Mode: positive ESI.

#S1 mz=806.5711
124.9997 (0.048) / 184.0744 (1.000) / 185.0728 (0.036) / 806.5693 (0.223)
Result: Ion C46H81NO8P+, likely [M+H]+ of C46H80NO8P; structure open. Class: Glycerophospholipids. Estimated probability 0.95. RT 415 s.
Peak formulas, by exact mass: 124.9997 C2H6O4P+; 184.0744 C5H15NO4P+; 806.5693 C46H81NO8P+ precursor

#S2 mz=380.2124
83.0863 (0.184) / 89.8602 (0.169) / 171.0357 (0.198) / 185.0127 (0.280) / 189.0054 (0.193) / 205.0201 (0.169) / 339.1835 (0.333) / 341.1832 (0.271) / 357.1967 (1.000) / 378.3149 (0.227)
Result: No formula scored well. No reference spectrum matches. RT 457 s.

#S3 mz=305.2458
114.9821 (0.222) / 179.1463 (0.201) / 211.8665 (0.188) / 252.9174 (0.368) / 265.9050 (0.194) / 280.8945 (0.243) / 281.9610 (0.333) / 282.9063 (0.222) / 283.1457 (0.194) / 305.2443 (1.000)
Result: Tentative composition C18H34NaO2+. Another ion of the same compound would help confirm this. Much of the strong signal is not assigned to this ion. RT 458 s.

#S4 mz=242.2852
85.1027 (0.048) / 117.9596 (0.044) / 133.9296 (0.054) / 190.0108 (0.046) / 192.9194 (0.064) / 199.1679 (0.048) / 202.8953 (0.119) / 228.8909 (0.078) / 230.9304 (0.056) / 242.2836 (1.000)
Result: Tentative composition C16H36N+. RT 451 s.

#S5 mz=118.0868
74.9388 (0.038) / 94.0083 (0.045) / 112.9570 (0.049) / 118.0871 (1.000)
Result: Tentative composition C5H12NO2+. RT 398 s.

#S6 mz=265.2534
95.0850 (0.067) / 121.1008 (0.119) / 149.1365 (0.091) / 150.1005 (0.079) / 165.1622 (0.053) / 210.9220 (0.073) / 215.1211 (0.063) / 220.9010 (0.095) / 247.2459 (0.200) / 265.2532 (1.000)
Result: The ion is C18H33O+. RT 393 s.

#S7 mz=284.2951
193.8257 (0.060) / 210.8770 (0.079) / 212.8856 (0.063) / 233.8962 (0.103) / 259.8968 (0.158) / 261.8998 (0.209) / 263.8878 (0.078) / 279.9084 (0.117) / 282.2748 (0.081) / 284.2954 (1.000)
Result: Tentative composition C18H38NO+. RT 424 s.

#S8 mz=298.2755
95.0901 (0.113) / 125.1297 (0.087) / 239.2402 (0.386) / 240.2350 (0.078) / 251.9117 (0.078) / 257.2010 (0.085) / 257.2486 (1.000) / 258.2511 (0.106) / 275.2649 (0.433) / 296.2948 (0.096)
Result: The ion is C18H36NO2+. This scan alone may not settle the call. Much of the strong signal is not assigned to this ion. RT 445 s.

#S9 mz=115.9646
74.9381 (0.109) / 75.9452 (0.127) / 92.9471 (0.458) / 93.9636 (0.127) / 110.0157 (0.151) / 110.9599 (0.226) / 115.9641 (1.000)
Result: Likely inorganic or metal-containing ion. This scan alone may not settle the call. Estimated probability 0.66. RT 508 s.

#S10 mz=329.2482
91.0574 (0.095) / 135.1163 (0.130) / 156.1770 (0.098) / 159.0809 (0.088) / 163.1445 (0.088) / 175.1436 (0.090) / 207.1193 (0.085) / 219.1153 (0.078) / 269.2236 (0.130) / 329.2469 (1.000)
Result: Tentative composition C22H33O2+. RT 393 s.

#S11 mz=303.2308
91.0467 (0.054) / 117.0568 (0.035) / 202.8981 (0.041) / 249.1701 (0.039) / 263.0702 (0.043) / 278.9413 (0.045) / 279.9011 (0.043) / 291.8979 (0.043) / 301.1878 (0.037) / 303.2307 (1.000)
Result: The ion is C18H32NaO2+. Another ion of the same compound would help confirm this. RT 405 s.

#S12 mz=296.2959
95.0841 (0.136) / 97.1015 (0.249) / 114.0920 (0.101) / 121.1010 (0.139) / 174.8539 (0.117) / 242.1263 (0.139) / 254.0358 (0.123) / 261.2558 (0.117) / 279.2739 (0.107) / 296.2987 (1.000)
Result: No formula scored well. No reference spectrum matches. RT 429 s.

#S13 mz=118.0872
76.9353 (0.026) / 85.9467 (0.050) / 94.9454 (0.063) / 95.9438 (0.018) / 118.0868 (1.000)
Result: Tentative composition C5H12NO2+. This scan alone may not settle the call. RT 434 s.

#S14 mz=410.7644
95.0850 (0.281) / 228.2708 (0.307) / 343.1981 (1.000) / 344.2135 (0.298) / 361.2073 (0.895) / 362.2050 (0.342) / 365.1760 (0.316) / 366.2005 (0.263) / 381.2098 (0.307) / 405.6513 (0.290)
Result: No formula scored well. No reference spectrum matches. RT 485 s.

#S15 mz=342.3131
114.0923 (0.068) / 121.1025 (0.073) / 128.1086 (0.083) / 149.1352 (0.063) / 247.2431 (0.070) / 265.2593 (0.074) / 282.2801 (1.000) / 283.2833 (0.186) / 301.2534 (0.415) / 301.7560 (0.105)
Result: No formula scored well. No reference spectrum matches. RT 391 s.

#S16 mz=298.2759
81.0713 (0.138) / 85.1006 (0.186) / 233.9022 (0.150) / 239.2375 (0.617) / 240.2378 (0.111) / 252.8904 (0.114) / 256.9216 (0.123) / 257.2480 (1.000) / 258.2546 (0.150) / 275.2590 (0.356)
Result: The ion is C18H36NO2+. This scan alone may not settle the call. Estimated probability 0.97. RT 444 s.
Peak formulas, by exact mass: 85.1006 C6H13+; 239.2375 C16H31O+ (loss of C2H5NO); 257.2480 C16H33O2+ (loss of C2H3N)

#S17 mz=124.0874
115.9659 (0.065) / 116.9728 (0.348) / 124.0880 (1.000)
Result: Likely inorganic or metal-containing ion. Estimated probability 0.80. RT 507 s.

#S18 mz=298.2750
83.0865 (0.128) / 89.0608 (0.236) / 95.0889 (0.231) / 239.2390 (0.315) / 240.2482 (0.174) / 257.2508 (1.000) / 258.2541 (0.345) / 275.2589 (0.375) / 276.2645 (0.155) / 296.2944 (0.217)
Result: The ion is C18H36NO2+. Much of the strong signal is not assigned to this ion. RT 443 s.

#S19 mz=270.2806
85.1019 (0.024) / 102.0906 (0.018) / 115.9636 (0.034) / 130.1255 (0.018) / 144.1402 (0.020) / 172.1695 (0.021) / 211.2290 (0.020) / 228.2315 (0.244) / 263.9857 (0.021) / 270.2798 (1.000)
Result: Ion C17H36NO+, likely [M+H]+ of C17H35NO; structure open. Estimated probability 0.89. RT 397 s.
Peak formulas, by exact mass: 85.1019 C6H13+; 102.0906 C5H12NO+; 172.1695 C10H22NO+ (loss of C7H14); 228.2315 C14H30NO+ (loss of C3H6); 270.2798 C17H36NO+ precursor
Structure candidates for C17H35NO [M+H]+, most likely first: N-dodecylpentanamide, CCCCCCCCCCCCNC(=O)CCCC: 11%; N-propyltetradecanamide, CCCCCCCCCCCCCC(=O)NCCC: 4%; not listed: 85%

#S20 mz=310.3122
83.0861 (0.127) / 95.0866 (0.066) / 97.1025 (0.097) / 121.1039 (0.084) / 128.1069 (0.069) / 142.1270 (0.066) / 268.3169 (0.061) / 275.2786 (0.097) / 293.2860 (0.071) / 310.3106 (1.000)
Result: Tentative composition C20H40NO+. RT 468 s.

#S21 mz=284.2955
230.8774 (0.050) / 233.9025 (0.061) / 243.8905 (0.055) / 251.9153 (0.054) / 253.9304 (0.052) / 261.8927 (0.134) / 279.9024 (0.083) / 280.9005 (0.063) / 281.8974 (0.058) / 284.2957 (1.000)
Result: Tentative composition C18H38NO+. RT 422 s.

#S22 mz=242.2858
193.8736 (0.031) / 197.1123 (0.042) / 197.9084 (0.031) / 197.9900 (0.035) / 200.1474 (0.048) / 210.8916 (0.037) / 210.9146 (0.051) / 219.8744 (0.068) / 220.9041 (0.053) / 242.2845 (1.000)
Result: Tentative composition C16H36N+. This scan alone may not settle the call. RT 453 s.

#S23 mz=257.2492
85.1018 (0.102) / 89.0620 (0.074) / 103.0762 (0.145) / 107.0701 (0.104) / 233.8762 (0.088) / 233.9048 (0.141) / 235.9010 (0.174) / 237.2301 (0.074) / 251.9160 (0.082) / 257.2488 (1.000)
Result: Tentative composition C16H33O2+. This scan alone may not settle the call. RT 443 s.

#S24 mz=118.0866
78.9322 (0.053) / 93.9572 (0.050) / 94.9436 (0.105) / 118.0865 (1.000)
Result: The ion is C5H12NO2+. RT 435 s.

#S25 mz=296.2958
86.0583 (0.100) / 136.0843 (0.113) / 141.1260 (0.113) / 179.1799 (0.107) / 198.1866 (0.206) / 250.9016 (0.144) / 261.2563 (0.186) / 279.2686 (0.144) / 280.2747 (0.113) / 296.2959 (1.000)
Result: Tentative composition C19H38NO+. RT 428 s.

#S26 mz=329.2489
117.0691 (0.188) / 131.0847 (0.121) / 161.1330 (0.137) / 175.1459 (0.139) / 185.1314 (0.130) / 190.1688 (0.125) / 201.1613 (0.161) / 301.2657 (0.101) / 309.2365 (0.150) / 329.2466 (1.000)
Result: The ion is C22H33O2+. RT 392 s.

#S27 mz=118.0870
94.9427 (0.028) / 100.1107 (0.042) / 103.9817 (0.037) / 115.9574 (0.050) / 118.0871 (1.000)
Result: Tentative composition C5H12NO2+. RT 465 s.

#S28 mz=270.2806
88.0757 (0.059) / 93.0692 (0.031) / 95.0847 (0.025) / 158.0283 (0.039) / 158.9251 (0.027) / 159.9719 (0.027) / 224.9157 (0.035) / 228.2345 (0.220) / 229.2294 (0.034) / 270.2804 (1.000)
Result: Ion C17H36NO+, likely [M+H]+ of C17H35NO; structure open. RT 396 s.

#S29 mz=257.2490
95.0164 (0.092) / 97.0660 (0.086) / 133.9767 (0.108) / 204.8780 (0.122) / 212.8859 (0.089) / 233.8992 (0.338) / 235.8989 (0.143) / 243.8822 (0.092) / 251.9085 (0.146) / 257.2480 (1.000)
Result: Tentative composition C16H33O2+. This scan alone may not settle the call. RT 441 s.

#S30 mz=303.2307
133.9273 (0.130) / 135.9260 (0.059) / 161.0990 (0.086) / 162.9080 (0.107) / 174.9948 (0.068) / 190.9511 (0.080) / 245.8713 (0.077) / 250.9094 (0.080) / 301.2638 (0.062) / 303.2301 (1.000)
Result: The ion is C18H32NaO2+. Another ion of the same compound would help confirm this. RT 407 s.

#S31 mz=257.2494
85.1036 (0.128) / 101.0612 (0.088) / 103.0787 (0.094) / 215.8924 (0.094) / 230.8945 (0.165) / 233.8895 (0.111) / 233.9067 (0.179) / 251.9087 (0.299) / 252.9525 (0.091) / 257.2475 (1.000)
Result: Tentative composition C16H33O2+. This scan alone may not settle the call. RT 440 s.

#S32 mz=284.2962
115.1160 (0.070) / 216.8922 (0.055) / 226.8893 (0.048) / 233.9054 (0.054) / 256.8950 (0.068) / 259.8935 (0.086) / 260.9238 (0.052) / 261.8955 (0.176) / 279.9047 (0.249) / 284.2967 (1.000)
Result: Tentative composition C18H38NO+. RT 423 s.

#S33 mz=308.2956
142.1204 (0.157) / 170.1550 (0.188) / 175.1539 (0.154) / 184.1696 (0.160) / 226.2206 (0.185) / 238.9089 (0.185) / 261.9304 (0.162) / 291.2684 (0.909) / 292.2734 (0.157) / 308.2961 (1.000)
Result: Tentative composition C20H38NO+. RT 411 s.

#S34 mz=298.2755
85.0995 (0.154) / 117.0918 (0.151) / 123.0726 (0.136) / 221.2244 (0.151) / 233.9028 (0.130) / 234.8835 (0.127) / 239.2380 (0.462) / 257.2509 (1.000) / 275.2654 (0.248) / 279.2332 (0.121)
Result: Tentative composition C18H36NO2+. Much of the strong signal is not assigned to this ion. RT 446 s.

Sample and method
Organism or sample type: Mus musculus
Mass spectrometer: maXis
Preparation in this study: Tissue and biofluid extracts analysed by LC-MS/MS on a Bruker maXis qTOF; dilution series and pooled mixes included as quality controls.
Treatment: saline, Streptococcus
Material: serum
Data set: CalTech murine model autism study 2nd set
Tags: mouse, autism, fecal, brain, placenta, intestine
